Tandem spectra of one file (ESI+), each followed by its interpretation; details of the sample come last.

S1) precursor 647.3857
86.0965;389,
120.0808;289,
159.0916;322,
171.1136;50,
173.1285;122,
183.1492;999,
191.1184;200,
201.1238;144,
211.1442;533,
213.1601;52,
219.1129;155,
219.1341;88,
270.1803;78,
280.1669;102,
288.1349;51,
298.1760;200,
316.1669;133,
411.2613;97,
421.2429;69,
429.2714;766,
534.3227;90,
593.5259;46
By mass alone: 173.1285 C8H17N2O2+, 159.0916 C10H11N2+, 120.0808 C8H10N+, 86.0965 C5H12N+. Formula: undetermined. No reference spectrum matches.

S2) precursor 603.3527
86.0965;186 C5H12N+,
130.0652;97 C9H8N+,
132.0807;70 C9H10N+,
145.0973;29,
159.0917;999 C10H11N2+,
170.0604;53 C11H8NO+,
173.0919;28,
183.1494;30,
187.0873;97 C11H11N2O+,
187.1442;107 C9H19N2O2+,
215.1391;67 C10H19N2O3+,
230.1292;83 C13H16N3O+,
255.1491;26,
258.1234;170 C14H16N3O2+,
272.1752;32,
300.1701;33,
301.1553;37,
318.1810;28,
359.1708;67 C18H23N4O4+,
389.2174;50 C20H29N4O4+,
401.2180;67 C21H29N4O4+,
472.2578;93
Ion C30H47N6O7+, likely [M+H]+ of C30H46N6O7; structure open. (p = 0.76).

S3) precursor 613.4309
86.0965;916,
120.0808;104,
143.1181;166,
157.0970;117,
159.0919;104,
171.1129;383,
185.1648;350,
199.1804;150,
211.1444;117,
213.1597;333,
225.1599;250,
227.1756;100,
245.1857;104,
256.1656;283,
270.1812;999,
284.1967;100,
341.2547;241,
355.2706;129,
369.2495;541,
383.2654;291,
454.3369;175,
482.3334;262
By mass alone: 171.1129 C8H15N2O2+, 159.0919 C10H11N2+, 157.0970 C7H13N2O2+, 143.1181 C7H15N2O+, 120.0808 C8H10N+, 86.0965 C5H12N+. Formula: undetermined. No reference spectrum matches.

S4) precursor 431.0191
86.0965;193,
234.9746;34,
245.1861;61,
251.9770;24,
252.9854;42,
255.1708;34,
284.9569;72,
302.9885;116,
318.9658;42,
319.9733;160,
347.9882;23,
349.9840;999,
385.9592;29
Likely inorganic or metal-containing ion. (p = 0.80).

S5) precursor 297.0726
144.0476;233 C6H10NOS+ (loss of C7H7NOS),
161.0708;25,
173.0707;73 C10H9N2O+ (loss of C3H8OS2),
178.0350;62 C6H12NOS2+ (loss of C7H5NO),
180.0474;28,
190.0318;999 C10H8NOS+ (loss of C3H9NOS),
207.0585;52 C10H11N2OS+ (loss of C3H6OS),
251.0846;40 C12H15N2O2S+ (loss of CH2S),
297.0724;599 precursor
Likely OCC1CSC(C2CSC(c3ccccc3O)=N2)N1 (C13H16N2O2S2, [M+H]+). Class: Phenols. (p = 0.78).
Chance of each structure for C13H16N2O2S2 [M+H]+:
OCC1CSC(C2CSC(c3ccccc3O)=N2)N1 0.78
not listed 0.22

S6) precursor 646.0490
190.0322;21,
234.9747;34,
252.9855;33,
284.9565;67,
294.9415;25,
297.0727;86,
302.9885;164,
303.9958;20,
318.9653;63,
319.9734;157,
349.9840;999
Likely inorganic or metal-containing ion. (p = 0.65).

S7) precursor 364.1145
123.0915;23 C7H11N2+,
124.0757;6,
125.1072;11 C7H13N2+,
141.1022;19 C7H13N2O+,
173.0742;49 C7H13N2OS+ (loss of C10H9NOS),
175.0900;6,
186.0819;7,
190.0320;245 C10H8NOS+ (loss of C7H14N2OS),
211.0899;94 C10H15N2OS+ (loss of C7H7NOS),
224.0201;20 C10H10NOS2+ (loss of C7H12N2O),
245.0774;18 C10H17N2OS2+ (loss of C7H5NO),
278.0302;16 C13H12NO2S2+ (loss of C4H10N2),
364.1147;999 precursor
Ion C17H22N3O2S2+, likely [M+H]+ of C17H21N3O2S2; structure open. (p = 0.85).

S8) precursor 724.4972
86.0965;350 C5H12N+,
141.1021;389 C7H13N2O+,
157.1337;69 C8H17N2O+,
169.0971;999 C8H13N2O2+,
169.1338;39,
185.1285;84 C9H17N2O2+,
185.1646;311 C10H21N2O+,
197.1280;79 C10H17N2O2+,
213.1597;311 C11H21N2O2+,
245.1859;234 C12H25N2O3+,
268.1648;58 C13H22N3O3+,
282.1812;441 C14H24N3O3+,
300.1913;29,
312.2288;56 C16H30N3O3+,
353.2551;34,
381.2491;82,
395.2662;39,
413.2756;843 C20H37N4O5+,
480.3177;39,
494.3348;60,
512.3432;74 C25H46N5O6+,
593.4022;69
Ion C36H66N7O8+, likely [M+H]+ of C36H65N7O8; structure open. (p = 0.82).

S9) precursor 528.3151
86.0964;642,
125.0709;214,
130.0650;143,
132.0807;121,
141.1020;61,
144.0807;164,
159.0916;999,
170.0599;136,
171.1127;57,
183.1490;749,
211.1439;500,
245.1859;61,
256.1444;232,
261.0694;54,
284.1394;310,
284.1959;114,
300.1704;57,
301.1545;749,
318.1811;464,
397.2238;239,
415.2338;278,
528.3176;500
By mass alone: 171.1127 C8H15N2O2+, 159.0916 C10H11N2+, 144.0807 C10H10N+, 141.1020 C7H13N2O+, 132.0807 C9H10N+, 130.0650 C9H8N+, 125.0709 C6H9N2O+, 86.0964 C5H12N+. Formula: undetermined. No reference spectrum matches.

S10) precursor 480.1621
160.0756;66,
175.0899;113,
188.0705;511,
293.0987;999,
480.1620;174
Tentative formulas, best first: C22H30N3O5S2+ (score 0.41, explains 100%). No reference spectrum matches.

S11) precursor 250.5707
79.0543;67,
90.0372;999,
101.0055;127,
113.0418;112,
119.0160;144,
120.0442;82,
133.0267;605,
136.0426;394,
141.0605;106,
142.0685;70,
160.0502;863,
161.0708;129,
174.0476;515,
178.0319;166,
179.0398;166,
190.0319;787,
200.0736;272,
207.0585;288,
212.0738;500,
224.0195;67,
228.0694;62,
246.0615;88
Formula: undetermined. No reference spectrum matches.

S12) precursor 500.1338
142.0320;26,
190.0319;549 C10H8NOS+,
200.0737;155 C9H14NO2S+,
207.0586;21,
212.0738;300 C10H14NO2S+,
224.0195;20,
246.0615;65 C10H16NO2S2+,
295.0568;549 C13H15N2O2S2+,
365.0986;999 C17H21N2O3S2+ (loss of C4H9NO2S),
482.1231;36
Ion C21H30N3O5S3+, likely [M+H]+ of C21H29N3O5S3; structure open. (p = 0.72).

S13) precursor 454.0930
109.0760;117 C6H9N2+,
126.0372;83 C6H8NS+,
138.0372;183 C7H8NS+,
142.0321;72 C6H8NOS+,
152.0527;111 C8H10NS+,
161.0709;67 C9H9N2O+,
167.0636;94 C8H11N2S+,
178.0320;122 C9H8NOS+,
180.0476;117 C9H10NOS+,
190.0319;999 C10H8NOS+,
196.0423;250 C9H10NO2S+,
198.0581;111 C9H12NO2S+,
207.0588;111 C10H11N2OS+,
213.0691;555,
224.0197;150 C10H10NOS2+,
247.0570;83,
257.0411;205,
295.0568;888 C13H15N2O2S2+ (loss of C6H9NO2S),
315.0618;94 C16H15N2OS2+ (loss of C3H9NO3S),
351.0831;516 C16H19N2O3S2+ (loss of C3H5NOS),
436.0816;355 C19H22N3O3S3+ (loss of H2O),
454.0921;888 precursor
Tentatively Piscibactin, CC1(C(=O)O)CSC(CC(O)C2CSC(C3CSC(c4ccccc4O)=N3)N2)=N1 or a related isomer (C19H23N3O4S3, [M+H]+). Class: Carboxylic acids and derivatives. (p = 0.52).
Chance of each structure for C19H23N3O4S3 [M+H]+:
Piscibactin, CC1(C(=O)O)CSC(CC(O)C2CSC(C3CSC(c4ccccc4O)=N3)N2)=N1 0.29
not listed 0.71

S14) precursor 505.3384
86.0965;999 C5H12N+,
120.0807;611 C8H10N+,
132.1020;31,
166.0863;26,
199.1803;278 C11H23N2O+,
227.1754;247 C12H23N2O2+,
233.1648;416 C14H21N2O+,
245.1862;216 C12H25N2O3+,
261.1597;305 C15H21N2O2+,
279.1703;236 C15H23N2O3+,
340.2590;28,
374.2455;42
Tentatively CC(C)CC(N)C(=O)NC(CC(C)C)C(=O)NC(CC(C)C)C(=O)NC(Cc1ccccc1)C(=O)O or a related isomer (C27H44N4O5, [M+H]+). Class: Polypeptides. (p = 0.52).
Chance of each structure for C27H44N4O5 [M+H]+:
CC(C)CC(N)C(=O)NC(CC(C)C)C(=O)NC(CC(C)C)C(=O)NC(Cc1ccccc1)C(=O)O 0.16
CCC(C)C(N)C(=O)NC(C(=O)NC(C(=O)NC(Cc1ccccc1)C(=O)O)C(C)CC)C(C)CC 0.06
not listed 0.78

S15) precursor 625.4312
86.0965;500 C5H12N+,
127.0861;64 C6H11N2O+,
143.1178;54 C7H15N2O+,
154.1592;43 C10H20N+,
155.0814;856 C7H11N2O2+,
171.1130;43 C8H15N2O2+,
183.1493;235 C10H19N2O+,
199.1804;89 C11H23N2O+,
211.1438;203 C11H19N2O2+,
227.1753;46 C12H23N2O2+,
240.1706;182 C12H22N3O2+,
245.1865;61 C12H25N2O3+,
268.1655;999 C13H22N3O3+,
284.1394;46 C16H18N3O2+,
284.1967;54 C14H26N3O3+,
353.2545;464,
381.2496;428 C19H33N4O4+,
415.2349;64,
466.3381;128 C24H44N5O4+ (loss of C7H13NO3),
494.3341;228 C25H44N5O5+ (loss of C6H13NO2),
512.3436;114 C25H46N5O6+ (loss of C6H11NO),
625.4288;642 precursor
Ion C31H57N6O7+, likely [M+H]+ of C31H56N6O7; structure open. This scan alone may not settle the call. (p = 0.82).

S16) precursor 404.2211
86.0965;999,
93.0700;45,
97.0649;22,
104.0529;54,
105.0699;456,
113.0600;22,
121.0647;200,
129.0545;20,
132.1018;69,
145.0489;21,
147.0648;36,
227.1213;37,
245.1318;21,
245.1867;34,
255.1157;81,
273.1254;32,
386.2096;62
Tentative formulas, best first: C18H34N3O5S+ (score 0.71, explains 94%). The first would be C18H33N3O5S as [M+H]+. Assuming C18H34N3O5S+: fragment formulas: 386.2096 C18H32N3O4S+, 255.1157 C12H19N2O2S+, 132.1018 C6H14NO2+, 121.0647 C8H9O+, 105.0699 C8H9+, 104.0529 C4H10NS+, 93.0700 C7H9+, 86.0965 C5H12N+. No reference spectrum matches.

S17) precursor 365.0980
81.0700;35 C6H9+,
86.0966;16 C5H12N+,
115.0576;13,
120.0443;16 C7H6NO+,
120.0809;15,
123.0919;16 C7H11N2+,
161.0710;46 C9H9N2O+,
163.0219;11,
173.0730;18,
182.0634;25 C9H12NOS+ (loss of C8H9NO2S),
186.0583;14,
190.0320;395 C10H8NOS+ (loss of C7H13NO2S),
191.0354;114,
200.0738;204 C9H14NO2S+ (loss of C8H7NOS),
207.0589;90 C10H11N2OS+ (loss of C7H10O2S),
211.0900;29 C10H15N2OS+ (loss of C7H6O2S),
212.0741;354 C10H14NO2S+ (loss of C7H7NOS),
212.0930;46,
246.0611;50 C10H16NO2S2+ (loss of C7H5NO),
290.1963;13,
321.1092;15,
365.0967;999 precursor
Ion C17H21N2O3S2+, likely [M+H]+ of C17H20N2O3S2; structure open. (p = 0.84).

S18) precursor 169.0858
79.0543;6 C6H7+ (loss of C3H6O3),
81.0699;32 C6H9+ (loss of C3H4O3),
91.0541;12 C7H7+ (loss of C2H6O3),
95.0126;6 C5H3O2+ (loss of C4H10O),
99.0803;11 C6H11O+ (loss of C3H2O2),
109.0647;8 C7H9O+ (loss of C2H4O2),
119.0491;8 C8H7O+ (loss of CH6O2),
123.0803;10 C8H11O+ (loss of CH2O2),
140.0465;12 C7H8O3+•,
141.0908;32 C8H13O2+ (loss of CO),
151.0753;9 C9H11O2+ (loss of H2O),
169.0857;999 precursor
Likely Annularin E, CCCc1cc(OC)cc(=O)o1 (C9H12O3, [M+H]+). Class: Pyrans. (p = 0.72).
Chance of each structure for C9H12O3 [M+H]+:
Annularin E, CCCc1cc(OC)cc(=O)o1 0.72
2-methoxy-6-propylpyran-4-one, CCCc1cc(=O)cc(OC)o1 0.05
6-butan-2-yl-4-hydroxypyran-2-one, CCC(C)c1cc(O)cc(=O)o1 0.04
not listed 0.19

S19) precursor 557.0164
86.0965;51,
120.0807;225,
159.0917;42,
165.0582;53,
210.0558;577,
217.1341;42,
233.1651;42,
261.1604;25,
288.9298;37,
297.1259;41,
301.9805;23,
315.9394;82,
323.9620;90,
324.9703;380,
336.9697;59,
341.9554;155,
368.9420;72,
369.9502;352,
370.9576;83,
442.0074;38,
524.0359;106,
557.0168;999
Likely inorganic or metal-containing ion. (p = 0.80).

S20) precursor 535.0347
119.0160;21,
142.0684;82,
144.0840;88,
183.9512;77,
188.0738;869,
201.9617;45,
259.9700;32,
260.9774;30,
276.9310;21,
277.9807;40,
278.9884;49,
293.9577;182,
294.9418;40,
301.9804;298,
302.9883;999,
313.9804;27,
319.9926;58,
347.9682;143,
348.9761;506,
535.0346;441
Tentative formulas, best first: C14H19N2O18S+ (score 0.28, explains 96%). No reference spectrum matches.

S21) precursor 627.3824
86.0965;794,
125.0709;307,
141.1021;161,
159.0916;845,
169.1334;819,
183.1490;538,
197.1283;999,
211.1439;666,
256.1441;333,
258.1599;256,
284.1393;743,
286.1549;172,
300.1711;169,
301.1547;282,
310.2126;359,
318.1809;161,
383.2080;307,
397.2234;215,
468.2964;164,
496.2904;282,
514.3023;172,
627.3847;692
By mass alone: 169.1334 C9H17N2O+, 159.0916 C10H11N2+, 141.1021 C7H13N2O+, 125.0709 C6H9N2O+, 86.0965 C5H12N+. Formula: undetermined. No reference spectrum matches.

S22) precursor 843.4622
86.0965;361 C5H12N+,
130.0651;100 C9H8N+,
154.1589;92 C10H20N+,
157.0974;161 C7H13N2O2+,
159.0918;622 C10H11N2+,
183.1490;353 C10H19N2O+,
185.0916;246 C8H13N2O3+,
211.1440;184 C11H19N2O2+,
227.1540;200 C15H19N2+,
272.1761;154 C16H22N3O+,
274.1185;154 C14H16N3O3+,
282.1088;423,
300.1190;999,
302.1146;184,
413.2033;369,
458.2038;207,
486.1968;230,
571.2875;346,
599.2827;323,
684.3721;138,
712.3685;238,
843.4620;699 precursor
Ion C41H63N8O11+, likely [M+H]+ of C41H62N8O11; structure open. (p = 0.79).
